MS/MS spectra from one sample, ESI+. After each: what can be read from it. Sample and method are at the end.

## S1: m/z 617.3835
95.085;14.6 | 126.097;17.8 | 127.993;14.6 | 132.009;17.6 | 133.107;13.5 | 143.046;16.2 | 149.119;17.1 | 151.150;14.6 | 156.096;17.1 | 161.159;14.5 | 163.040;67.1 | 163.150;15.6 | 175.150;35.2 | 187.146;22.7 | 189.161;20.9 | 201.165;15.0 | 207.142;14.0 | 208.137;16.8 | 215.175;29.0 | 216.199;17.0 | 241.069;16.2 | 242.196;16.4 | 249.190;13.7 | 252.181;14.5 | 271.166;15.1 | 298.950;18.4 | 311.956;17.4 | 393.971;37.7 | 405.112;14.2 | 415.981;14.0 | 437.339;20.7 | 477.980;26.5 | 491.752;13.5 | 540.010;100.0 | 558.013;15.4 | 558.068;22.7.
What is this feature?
Tentative composition C39H53O6+. Some main peaks are unassigned, so the spectrum may be mixed. RT = 386 s

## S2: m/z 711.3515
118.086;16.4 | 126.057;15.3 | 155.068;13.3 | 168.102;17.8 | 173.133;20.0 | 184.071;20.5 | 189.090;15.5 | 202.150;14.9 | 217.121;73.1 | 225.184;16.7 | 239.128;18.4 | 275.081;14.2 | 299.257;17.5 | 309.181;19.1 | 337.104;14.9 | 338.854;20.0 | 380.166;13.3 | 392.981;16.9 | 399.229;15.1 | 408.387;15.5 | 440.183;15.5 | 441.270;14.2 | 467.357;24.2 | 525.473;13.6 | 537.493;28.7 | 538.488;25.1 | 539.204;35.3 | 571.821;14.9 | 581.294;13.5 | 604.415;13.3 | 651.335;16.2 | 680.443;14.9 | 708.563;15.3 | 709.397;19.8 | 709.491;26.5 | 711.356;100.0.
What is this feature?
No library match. No confident formula. Losses from the precursor: C2H4O2 to 651.335. Small ions: 173.133 C13H17+, 118.086 C5H12NO2+. RT = 406 s

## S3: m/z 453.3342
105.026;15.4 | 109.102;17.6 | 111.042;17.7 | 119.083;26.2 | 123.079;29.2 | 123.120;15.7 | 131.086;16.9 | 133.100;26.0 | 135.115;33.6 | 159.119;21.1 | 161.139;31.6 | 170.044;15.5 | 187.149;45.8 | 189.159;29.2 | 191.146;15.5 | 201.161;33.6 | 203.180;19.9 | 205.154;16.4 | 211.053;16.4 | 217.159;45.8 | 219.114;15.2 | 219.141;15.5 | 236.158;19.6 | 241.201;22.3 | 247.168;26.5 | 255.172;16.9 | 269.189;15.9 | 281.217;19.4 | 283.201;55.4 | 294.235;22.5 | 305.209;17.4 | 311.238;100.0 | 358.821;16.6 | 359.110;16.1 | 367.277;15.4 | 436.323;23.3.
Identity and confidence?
Tentative composition C30H45O3+. Some main peaks are unassigned, so the spectrum may be mixed. RT = 393 s

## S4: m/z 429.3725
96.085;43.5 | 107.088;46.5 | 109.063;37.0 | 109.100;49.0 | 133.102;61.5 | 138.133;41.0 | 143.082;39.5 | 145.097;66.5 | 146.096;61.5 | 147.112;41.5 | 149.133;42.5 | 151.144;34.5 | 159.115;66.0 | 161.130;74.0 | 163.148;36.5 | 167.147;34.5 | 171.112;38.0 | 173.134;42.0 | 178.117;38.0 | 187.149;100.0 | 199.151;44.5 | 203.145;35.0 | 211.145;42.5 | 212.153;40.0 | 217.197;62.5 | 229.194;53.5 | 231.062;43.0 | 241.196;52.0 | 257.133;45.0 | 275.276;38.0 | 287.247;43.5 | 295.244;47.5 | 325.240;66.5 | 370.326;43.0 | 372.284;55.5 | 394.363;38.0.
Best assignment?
Ion formula C29H49O2+; adduct and structure open. Some main peaks are unassigned, so the spectrum may be mixed. RT = 407 s

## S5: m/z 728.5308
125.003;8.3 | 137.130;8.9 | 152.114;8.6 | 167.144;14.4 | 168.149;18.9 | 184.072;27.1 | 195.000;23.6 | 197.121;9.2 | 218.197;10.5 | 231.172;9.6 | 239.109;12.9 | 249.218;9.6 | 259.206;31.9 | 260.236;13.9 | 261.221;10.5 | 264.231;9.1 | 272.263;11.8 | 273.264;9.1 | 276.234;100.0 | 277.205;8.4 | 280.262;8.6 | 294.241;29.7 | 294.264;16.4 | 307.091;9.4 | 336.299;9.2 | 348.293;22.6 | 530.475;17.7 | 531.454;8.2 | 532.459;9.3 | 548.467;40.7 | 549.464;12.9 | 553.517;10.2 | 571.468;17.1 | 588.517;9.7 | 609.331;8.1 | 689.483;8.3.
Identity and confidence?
Tentative composition C40H74NO10+. (p = 0.72). RT = 472 s.
Peaks:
588.517: C34H70NO6+ loss of C6H4O4
571.468: C37H63O4+ loss of C3H11NO6
553.517: C35H69O4+ loss of C5H5NO6
549.464: C38H61O2+ loss of C2H13NO8
548.467: C34H62NO4+ loss of C6H12O6
532.459: C30H62NO6+ loss of C10H12O4
531.454: C38H59O+ loss of C2H15NO9
294.241: C18H32NO2+
280.262: C18H34NO+
276.234: C18H30NO+
264.231: C17H30NO+
261.221: C18H29O+
260.236: C18H30N+
259.206: C18H27O+
167.144: C11H19O+

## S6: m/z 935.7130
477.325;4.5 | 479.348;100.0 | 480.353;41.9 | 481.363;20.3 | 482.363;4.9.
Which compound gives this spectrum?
Tentative composition C60H96NaO6+. (p = 0.79). RT = 435 s.
Peaks:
477.325: C28H45O6+

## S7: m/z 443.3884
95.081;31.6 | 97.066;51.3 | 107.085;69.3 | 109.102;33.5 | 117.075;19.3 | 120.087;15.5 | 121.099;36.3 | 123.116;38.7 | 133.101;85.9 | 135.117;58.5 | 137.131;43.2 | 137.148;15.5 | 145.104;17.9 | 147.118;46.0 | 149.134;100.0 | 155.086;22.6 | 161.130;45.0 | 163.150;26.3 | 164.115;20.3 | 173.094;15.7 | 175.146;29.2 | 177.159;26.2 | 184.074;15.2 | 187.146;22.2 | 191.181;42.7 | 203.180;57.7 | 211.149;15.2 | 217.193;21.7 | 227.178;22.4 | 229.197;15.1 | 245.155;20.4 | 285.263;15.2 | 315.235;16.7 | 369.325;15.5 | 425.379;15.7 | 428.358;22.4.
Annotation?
Likely formula C30H50O2 ([M+H]+, ion C30H51O2+). RT = 467 s

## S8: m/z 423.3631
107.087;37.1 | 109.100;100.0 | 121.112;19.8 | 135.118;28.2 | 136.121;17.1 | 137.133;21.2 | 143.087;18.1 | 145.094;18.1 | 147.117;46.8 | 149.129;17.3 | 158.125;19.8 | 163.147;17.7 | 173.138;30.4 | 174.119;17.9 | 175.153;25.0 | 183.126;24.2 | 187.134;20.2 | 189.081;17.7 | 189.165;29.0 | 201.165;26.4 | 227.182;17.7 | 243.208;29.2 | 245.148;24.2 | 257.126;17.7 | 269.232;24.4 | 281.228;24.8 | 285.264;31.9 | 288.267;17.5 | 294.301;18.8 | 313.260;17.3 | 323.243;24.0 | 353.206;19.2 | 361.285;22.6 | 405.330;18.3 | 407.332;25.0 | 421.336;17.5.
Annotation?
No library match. Ranked ion formulas (unconfirmed): C30H47O+, score 0.59. Under C30H47O+: assigned ions: 407.332 C29H43O+, 281.228 C21H29+, 243.208 C18H27+, 201.165 C15H21+, 189.165 C14H21+, 163.147 C12H19+, 147.117 C11H15+, 137.133 C10H17+, 109.100 C8H13+, 107.087 C8H11+. RT = 433 s

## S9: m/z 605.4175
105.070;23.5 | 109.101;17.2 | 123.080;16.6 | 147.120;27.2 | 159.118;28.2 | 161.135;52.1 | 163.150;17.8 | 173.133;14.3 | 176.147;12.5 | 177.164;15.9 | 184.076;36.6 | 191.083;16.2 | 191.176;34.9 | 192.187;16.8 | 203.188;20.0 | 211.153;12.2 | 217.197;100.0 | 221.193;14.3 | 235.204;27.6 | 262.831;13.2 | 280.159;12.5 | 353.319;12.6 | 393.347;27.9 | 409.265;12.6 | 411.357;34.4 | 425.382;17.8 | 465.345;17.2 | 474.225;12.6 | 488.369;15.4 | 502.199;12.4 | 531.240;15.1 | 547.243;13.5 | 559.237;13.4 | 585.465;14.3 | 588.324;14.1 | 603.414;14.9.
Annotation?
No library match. No confident formula. Small ions: 173.133 C13H17+, 109.101 C8H13+, 105.070 C8H9+. RT = 455 s

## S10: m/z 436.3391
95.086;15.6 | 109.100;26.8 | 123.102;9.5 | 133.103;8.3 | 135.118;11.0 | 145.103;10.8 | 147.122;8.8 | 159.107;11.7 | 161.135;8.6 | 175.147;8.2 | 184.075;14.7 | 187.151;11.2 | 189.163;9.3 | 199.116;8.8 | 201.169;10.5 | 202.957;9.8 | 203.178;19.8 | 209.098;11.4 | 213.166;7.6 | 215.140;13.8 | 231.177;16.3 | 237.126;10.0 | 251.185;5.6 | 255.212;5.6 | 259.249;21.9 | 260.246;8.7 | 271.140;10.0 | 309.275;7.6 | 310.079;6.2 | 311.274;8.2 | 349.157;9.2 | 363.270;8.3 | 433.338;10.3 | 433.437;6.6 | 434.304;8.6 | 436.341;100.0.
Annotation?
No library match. No confident formula. Small ions: 135.118 C10H15+, 95.086 C7H11+. RT = 453 s

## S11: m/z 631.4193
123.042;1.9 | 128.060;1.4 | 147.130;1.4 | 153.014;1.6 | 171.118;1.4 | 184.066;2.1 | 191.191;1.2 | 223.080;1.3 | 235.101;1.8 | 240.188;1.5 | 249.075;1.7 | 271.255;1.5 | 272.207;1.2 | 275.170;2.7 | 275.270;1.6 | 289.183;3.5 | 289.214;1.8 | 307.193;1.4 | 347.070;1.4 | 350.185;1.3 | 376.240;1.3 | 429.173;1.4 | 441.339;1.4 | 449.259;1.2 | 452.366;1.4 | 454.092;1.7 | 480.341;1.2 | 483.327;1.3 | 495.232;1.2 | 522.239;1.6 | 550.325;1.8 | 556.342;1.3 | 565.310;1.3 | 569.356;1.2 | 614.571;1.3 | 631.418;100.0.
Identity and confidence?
Tentative composition C35H60NaO8+. This ion alone may not settle the call. RT = 454 s

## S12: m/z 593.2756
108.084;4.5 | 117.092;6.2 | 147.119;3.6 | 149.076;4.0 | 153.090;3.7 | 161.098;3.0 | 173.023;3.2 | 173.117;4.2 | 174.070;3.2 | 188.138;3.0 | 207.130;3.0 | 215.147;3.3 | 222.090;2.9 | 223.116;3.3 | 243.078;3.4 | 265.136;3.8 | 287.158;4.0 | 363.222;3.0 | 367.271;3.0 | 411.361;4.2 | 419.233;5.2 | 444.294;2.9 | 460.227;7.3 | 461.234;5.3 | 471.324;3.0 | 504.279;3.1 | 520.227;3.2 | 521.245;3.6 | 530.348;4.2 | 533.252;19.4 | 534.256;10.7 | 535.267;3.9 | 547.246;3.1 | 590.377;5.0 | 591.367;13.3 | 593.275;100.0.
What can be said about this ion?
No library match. No confident formula. Losses from the precursor: C2H4O2 to 533.252, C5H8O4 to 461.234. Small ions: 117.092 C6H13O2+. RT = 462 s

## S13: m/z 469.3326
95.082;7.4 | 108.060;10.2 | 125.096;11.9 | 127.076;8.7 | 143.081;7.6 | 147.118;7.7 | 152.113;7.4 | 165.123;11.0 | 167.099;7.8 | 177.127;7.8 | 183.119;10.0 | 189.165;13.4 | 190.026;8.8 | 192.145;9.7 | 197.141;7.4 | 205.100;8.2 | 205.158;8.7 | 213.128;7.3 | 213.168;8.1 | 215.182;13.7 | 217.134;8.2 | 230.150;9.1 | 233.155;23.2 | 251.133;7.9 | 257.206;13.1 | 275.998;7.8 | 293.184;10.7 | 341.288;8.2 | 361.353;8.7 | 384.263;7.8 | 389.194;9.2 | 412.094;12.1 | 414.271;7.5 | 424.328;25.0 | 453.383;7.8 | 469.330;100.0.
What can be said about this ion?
Ion formula C30H45O4+; adduct and structure open. A better scan would help confirm this. RT = 389 s

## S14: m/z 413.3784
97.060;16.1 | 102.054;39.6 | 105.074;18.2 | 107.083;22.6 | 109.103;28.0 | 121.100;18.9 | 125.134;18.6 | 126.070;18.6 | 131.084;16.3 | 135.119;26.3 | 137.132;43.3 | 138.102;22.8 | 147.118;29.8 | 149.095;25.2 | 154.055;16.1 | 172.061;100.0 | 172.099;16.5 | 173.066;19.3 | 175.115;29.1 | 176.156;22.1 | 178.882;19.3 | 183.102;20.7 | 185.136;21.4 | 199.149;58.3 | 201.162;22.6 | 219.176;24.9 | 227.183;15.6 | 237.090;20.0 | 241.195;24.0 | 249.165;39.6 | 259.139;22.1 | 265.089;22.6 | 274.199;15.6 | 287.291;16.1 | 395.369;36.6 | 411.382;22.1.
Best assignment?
Tentative composition C29H49O+. RT = 450 s

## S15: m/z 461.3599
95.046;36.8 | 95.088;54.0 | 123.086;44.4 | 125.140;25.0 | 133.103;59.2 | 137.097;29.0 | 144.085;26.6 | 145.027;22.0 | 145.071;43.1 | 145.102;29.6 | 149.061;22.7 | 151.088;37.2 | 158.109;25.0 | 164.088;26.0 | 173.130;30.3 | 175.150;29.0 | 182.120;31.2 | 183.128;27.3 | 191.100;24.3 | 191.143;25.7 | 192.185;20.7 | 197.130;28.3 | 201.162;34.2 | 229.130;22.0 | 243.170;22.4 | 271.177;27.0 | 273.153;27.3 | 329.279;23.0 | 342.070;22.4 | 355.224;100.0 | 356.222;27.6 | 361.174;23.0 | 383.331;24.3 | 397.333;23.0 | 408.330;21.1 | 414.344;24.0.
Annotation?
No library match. No confident formula. Small ions: 145.102 C11H13+, 137.097 C9H13O+. RT = 468 s

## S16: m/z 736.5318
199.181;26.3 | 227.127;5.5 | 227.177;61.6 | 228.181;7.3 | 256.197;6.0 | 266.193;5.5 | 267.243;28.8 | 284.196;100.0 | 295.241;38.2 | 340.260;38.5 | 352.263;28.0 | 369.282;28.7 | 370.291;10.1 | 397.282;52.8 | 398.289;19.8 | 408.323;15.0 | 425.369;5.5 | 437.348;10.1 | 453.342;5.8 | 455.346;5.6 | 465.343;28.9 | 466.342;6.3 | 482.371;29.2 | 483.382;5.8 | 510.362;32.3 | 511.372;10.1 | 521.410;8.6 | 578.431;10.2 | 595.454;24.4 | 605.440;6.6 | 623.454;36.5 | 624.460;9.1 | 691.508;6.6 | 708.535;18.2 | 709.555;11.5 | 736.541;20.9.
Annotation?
Likely formula C38H69N7O7 ([M+H]+, ion C38H70N7O7+). Likely class: Carboxylic acids and derivatives. (p = 0.90). RT = 364 s.
Peaks:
736.541: C38H70N7O7+ precursor
708.535: C37H70N7O6+ loss of CO
691.508: C37H67N6O6+ loss of CH3NO
623.454: C37H59N4O4+ loss of CH11N3O3
521.410: C29H53N4O4+
511.372: C28H51N2O6+
370.291: C17H36N7O2+
369.282: C14H37N6O5+
352.263: C24H34NO+
340.260: C18H34N3O3+
295.241: C22H31+
284.196: C14H26N3O3+
267.243: C16H31N2O+
266.193: C8H24N7O3+
227.177: C17H23+
199.181: C11H23N2O+

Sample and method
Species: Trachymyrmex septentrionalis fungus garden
Acquired on: maXis
Run details: extract: dichloromethane-methanol 2:1; material: fungus garden; latitude and longitude as deposited: 34.58 N, 78.45 W; method: reverse phase C18, ESI positive, maXis Q-TOF
Dataset: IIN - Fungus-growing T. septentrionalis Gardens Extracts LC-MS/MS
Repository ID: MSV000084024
